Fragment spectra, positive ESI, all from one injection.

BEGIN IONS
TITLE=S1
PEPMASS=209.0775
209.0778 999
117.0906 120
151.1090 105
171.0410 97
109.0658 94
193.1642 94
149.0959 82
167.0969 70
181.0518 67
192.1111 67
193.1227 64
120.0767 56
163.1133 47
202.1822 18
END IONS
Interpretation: Ion formula probably C9H14NaO4+. A better scan would help confirm this. Retention time: 2.4 min.

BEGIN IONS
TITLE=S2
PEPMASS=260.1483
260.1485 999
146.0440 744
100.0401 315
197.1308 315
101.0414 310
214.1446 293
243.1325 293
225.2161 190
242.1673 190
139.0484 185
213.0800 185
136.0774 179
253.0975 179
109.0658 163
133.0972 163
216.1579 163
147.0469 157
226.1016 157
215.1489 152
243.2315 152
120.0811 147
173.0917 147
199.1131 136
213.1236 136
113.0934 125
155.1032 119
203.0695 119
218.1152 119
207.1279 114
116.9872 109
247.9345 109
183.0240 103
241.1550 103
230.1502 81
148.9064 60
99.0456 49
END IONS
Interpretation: Ion formula probably C12H22NO5+. A better scan would help confirm this. Retention time: 2.4 min.

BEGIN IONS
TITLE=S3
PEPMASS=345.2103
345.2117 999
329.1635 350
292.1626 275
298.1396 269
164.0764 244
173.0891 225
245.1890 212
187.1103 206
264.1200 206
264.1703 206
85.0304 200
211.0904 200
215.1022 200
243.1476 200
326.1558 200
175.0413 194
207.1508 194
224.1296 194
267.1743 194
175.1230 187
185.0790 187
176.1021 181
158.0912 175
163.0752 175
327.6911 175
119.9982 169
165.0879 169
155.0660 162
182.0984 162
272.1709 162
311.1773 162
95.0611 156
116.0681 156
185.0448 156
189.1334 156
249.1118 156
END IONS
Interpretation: Ion formula probably C14H33O9+. This ion alone may not settle the call. Some main peaks are unassigned, so the spectrum may be mixed. Retention time: 2.4 min.

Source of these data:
Organism or sample type: Homo sapiens
Mass spectrometer: maXis
Method: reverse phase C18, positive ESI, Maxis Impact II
Time: Week 9
Clinical group: healthy
Material: skin swab, armpit
Data set: Lululemon clothes study
Repository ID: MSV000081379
